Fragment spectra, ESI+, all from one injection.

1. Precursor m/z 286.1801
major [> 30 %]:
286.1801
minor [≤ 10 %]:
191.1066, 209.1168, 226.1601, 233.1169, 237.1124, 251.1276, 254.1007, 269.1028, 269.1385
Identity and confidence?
Mass differences fit C2H4O2 to 226.1601. Best ion formula, uncertain: C18H24NO2+. Eluted at 1.0 min.

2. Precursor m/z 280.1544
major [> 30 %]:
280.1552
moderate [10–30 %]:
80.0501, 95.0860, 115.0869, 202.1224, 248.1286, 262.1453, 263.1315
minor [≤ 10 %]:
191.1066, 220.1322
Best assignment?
Mass differences fit H2O to 262.1453, CH4O to 248.1286. Fragment formulas: 202.1224 C13H16NO+, 95.0860 C7H11+, 80.0501 C5H6N+. Composition C15H22NO4+; not identified further. May be an in-source fragment. Eluted at 1.1 min.

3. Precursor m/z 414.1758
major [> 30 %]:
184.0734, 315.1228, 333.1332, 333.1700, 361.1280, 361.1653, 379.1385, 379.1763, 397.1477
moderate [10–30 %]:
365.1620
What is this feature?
Not annotated. Eluted at 1.1 min.

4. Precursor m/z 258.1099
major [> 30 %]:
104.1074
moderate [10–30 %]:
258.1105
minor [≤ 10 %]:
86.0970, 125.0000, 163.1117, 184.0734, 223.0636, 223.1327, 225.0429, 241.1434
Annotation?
Composition C8H21NO6P+; not identified further. Likely class: Glycerophospholipids. This scan alone may not settle the call. Eluted at 1.1 min.

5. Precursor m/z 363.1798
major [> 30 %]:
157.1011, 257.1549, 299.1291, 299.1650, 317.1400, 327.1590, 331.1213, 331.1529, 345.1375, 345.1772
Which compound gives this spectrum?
Mass differences fit 2 H2O to 327.1590, C2H6O to 317.1400, CH2O2 + H2O to 299.1650. Ion C20H27O6+, likely [M+H]+ of C20H26O6; structure open. Eluted at 1.1 min.

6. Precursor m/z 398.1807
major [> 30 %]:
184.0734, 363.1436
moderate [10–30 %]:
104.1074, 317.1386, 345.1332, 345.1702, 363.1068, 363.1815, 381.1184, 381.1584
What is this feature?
Small ions: 104.1074 C5H14NO+. Eluted at 1.1 min.

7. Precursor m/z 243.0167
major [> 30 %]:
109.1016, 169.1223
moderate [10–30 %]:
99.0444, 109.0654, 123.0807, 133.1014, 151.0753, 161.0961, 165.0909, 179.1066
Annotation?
Small ions: 99.0444 C5H7O2+. Eluted at 1.1 min.

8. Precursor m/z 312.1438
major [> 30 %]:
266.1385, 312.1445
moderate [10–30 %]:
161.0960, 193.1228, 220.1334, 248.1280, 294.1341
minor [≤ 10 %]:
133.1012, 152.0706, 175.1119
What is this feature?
Mass differences fit H2O to 294.1341, CH2O2 to 266.1385, CH2O2 + H2O to 248.1280. Main product ions: 294.1341 C15H20NO5+, 248.1280 C14H18NO3+, 220.1334 C13H18NO2+, 193.1228 C12H17O2+, 161.0960 C11H13O+, 152.0706 C8H10NO2+. Ion C15H22NO6+, likely [M+H]+ of C15H21NO6; structure open. Likely class: Carboxylic acids and derivatives. Eluted at 1.5 min.
Possible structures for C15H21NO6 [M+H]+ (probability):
0.49 Domoic acid, CC(=CC=CC(C)C(=O)O)C1CNC(C(=O)O)C1CC(=O)O
0.51 other

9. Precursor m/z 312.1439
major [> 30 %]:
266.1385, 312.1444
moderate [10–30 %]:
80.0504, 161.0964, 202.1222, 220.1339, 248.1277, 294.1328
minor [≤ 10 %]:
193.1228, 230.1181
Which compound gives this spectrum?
Mass differences fit CH2O2 to 266.1385, CH2O2 + H2O to 248.1277. Assigned ions: 220.1339 C13H18NO2+, 193.1228 C12H17O2+, 161.0964 C11H13O+, 80.0504 C5H6N+. Ion C15H22NO6+, likely [M+H]+ of C15H21NO6; structure open. Eluted at 2.5 min.

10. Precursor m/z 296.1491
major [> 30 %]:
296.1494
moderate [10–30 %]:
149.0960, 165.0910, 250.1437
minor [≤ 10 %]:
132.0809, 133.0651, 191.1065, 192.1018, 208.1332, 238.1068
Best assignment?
Mass differences fit CH2O2 to 250.1437. Main product ions: 250.1437 C14H20NO3+, 165.0910 C10H13O2+, 149.0960 C10H13O+. Ion C15H22NO5+, likely [M+H]+ of C15H21NO5; structure open. Eluted at 3.4 min.

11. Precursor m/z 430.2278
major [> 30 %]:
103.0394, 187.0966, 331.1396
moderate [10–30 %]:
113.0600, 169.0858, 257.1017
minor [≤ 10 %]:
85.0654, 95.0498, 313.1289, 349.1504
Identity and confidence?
Ranked ion formulas (unconfirmed): C17H36NO11+ 0.81. If right, neutral C17H32O11, [M+NH4]+. If C17H36NO11+: assigned ions: 331.1396 C15H23O8+, 313.1289 C15H21O7+, 187.0966 C9H15O4+, 169.0858 C9H13O3+, 113.0600 C6H9O2+, 103.0394 C4H7O3+. Eluted at 4.5 min.

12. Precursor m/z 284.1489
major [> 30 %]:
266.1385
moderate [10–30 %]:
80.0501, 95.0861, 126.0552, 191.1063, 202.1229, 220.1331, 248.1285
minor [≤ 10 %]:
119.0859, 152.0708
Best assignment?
Mass differences fit H2O to 266.1385, 2 H2O to 248.1285, CH2O2 + H2O to 220.1331. Peaks explained: 248.1285 C14H18NO3+, 220.1331 C13H18NO2+, 202.1229 C13H16NO+, 126.0552 C6H8NO2+, 95.0861 C7H11+, 80.0501 C5H6N+. Ion C14H22NO5+, likely [M+H]+ of C14H21NO5; structure open. Eluted at 4.5 min.

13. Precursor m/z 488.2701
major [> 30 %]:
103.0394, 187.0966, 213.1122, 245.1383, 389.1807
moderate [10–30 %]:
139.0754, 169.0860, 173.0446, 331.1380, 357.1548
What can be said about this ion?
Small ions: 103.0394 C4H7O3+. Ranked ion formulas (unconfirmed): C20H42NO12+ 0.73. If right, neutral C20H38O12, [M+NH4]+. Eluted at 5.5 min.

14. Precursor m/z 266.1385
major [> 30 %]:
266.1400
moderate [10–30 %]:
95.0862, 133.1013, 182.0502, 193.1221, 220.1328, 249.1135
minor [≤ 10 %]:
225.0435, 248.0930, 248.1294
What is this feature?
Mass differences fit NH3 to 249.1135, H2O to 248.1294, CH2O2 to 220.1328. Composition C14H20NO4+; not identified further. Eluted at 5.7 min.

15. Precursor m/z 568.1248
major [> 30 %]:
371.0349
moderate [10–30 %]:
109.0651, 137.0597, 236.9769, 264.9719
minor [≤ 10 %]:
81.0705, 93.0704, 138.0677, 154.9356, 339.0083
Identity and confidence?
Small ions: 109.0651 C7H9O+, 93.0704 C7H9+, 81.0705 C6H9+. Eluted at 6.2 min.

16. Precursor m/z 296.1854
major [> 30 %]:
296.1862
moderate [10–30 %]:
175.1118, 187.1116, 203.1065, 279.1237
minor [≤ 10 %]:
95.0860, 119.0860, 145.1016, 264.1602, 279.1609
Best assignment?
Mass differences fit NH3 to 279.1609, CH4O to 264.1602. Best ion formula, uncertain: C16H26NO4+. This spectrum alone may not be enough to confirm it. Eluted at 6.2 min.

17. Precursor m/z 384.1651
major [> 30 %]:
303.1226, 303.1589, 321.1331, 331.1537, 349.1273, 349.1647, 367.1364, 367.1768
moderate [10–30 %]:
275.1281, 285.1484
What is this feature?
Ion C18H26NO8+, likely [M+NH4]+ of C18H22O8; structure open. Eluted at 6.8 min.

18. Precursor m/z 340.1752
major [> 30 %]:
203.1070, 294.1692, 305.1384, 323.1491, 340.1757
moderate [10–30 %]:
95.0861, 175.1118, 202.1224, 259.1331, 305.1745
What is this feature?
Mass differences fit NH3 to 323.1491, H2O + NH3 to 305.1384. Fragment formulas: 323.1491 C17H23O6+, 305.1384 C17H21O5+. Composition C17H26NO6+; not identified further. Eluted at 6.8 min.

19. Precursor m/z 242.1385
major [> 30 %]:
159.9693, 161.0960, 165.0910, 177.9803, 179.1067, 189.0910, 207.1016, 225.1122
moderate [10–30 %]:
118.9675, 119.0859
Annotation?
Mass differences fit NH3 to 225.1122, H2O + NH3 to 207.1016. Ion C12H20NO4+, likely [M+NH4]+ of C12H16O4; structure open. Eluted at 7.0 min.

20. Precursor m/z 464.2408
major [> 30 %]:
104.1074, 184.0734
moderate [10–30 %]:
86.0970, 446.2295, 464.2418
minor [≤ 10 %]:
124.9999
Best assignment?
Small ions: 104.1074 C5H14NO+, 86.0970 C5H12N+. Eluted at 7.2 min.

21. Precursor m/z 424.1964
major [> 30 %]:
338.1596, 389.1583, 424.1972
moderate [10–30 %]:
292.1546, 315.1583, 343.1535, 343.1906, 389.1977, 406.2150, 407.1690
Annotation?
Mass differences fit C5H8O4 to 292.1546. Best ion formula, uncertain: C21H30NO8+. Eluted at 7.4 min.

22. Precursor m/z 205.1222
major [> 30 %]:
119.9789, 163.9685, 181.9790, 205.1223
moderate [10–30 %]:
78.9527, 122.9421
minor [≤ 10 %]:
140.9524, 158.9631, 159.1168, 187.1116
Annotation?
Best ion formula, uncertain: C13H17O2+. Much of the strong signal is not assigned to this ion. Eluted at 7.5 min.

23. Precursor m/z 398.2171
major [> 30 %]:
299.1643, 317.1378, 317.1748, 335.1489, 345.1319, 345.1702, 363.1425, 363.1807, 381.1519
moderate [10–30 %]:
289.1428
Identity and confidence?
Mass differences fit H2O + NH3 to 363.1807. Eluted at 7.6 min.

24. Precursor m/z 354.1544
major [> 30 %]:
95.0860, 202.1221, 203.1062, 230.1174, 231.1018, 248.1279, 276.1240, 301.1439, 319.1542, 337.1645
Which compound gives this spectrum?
Fragment formulas: 230.1174 C14H16NO2+, 95.0860 C7H11+. Best ion formula, uncertain: C17H24NO7+. Eluted at 7.6 min.

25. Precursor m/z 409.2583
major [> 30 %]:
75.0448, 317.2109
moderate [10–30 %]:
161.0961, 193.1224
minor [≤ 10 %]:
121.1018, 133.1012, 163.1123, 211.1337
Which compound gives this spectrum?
Fragments: 211.1337 C12H19O3+, 193.1224 C12H17O2+, 163.1123 C11H15O+, 161.0961 C11H13O+, 75.0448 C3H7O2+. Best ion formula, uncertain: C23H37O6+. Eluted at 7.8 min.

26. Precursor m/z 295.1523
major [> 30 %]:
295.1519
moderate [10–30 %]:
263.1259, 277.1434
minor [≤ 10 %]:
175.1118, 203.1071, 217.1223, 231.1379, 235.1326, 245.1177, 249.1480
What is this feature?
Mass differences fit H2O to 277.1434, CH4O to 263.1259, CH2O2 to 249.1480, CH2O2 + H2O to 231.1379. Assigned ions: 263.1259 C13H20NaO4+, 217.1223 C14H17O2+. Ion C14H24NaO5+, likely [M+Na]+ of C14H24O5; structure open. Eluted at 8.4 min.

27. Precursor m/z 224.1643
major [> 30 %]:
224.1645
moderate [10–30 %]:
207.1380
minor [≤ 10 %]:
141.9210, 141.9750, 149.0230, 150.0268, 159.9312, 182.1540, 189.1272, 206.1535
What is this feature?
Mass differences fit NH3 to 207.1380, H2O to 206.1535, H2O + NH3 to 189.1272, C2H2O to 182.1540. Fragment formulas: 207.1380 C13H19O2+, 189.1272 C13H17O+, 182.1540 C11H20NO+. Composition C13H22NO2+; not identified further. Eluted at 8.8 min.

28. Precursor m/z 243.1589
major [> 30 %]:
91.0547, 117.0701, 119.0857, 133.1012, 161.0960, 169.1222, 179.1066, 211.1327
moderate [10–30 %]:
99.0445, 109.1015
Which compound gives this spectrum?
Mass differences fit CH4O to 211.1327. Ion C13H23O4+, likely [M+H]+ of C13H22O4; structure open. This scan alone may not settle the call. Eluted at 9.1 min.

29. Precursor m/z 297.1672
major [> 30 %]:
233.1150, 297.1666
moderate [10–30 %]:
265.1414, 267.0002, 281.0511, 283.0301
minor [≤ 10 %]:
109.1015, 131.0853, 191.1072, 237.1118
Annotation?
Mass differences fit CH4O to 265.1414. Best ion formula, uncertain: C14H26NaO5+. This spectrum alone may not be enough to confirm it. Eluted at 9.2 min.

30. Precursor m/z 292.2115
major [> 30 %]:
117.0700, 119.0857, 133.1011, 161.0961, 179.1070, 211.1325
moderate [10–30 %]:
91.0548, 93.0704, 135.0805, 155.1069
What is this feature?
Small ions: 119.0857 C9H11+, 93.0704 C7H9+, 91.0548 C7H7+. Eluted at 9.2 min.

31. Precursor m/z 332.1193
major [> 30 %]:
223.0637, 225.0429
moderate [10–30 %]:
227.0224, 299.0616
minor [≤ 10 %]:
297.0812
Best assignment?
Likely siloxane background ion. Eluted at 9.6 min.

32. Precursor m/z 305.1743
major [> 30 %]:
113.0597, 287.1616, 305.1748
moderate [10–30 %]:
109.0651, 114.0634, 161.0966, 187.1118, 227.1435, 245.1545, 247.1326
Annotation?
Mass differences fit C2H4O2 to 245.1545. Composition C18H25O4+; not identified further. Eluted at 9.8 min.

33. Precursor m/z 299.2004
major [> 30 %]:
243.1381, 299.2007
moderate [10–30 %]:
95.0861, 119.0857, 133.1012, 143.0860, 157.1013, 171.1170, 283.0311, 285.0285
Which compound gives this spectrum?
Mass differences fit C4H8 to 243.1381. Composition C20H27O2+; not identified further. This scan alone may not settle the call. Eluted at 9.9 min.

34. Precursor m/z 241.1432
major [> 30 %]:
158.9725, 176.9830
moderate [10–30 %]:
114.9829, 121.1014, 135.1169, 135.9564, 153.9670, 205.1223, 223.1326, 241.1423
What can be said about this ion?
Mass differences fit H2O to 223.1326, 2 H2O to 205.1223. Composition C13H21O4+; not identified further. This ion alone may not settle the call. Much of the strong signal is not assigned to this ion. Eluted at 10.0 min.

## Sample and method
Source given for the study: environmental samples
Instrument: Q Exactive
Preparation in this study: Solid-phase extracted (PPL) seawater DOM; native spray infusion with or without metal mix (Fe) addition; Q Exactive.
Setting: California Current Ecosystem surface seawater
Treatment: metal mix added
Material: surface seawater DOM (PPL extract)
Method: native electrospray, Q Exactive
Study: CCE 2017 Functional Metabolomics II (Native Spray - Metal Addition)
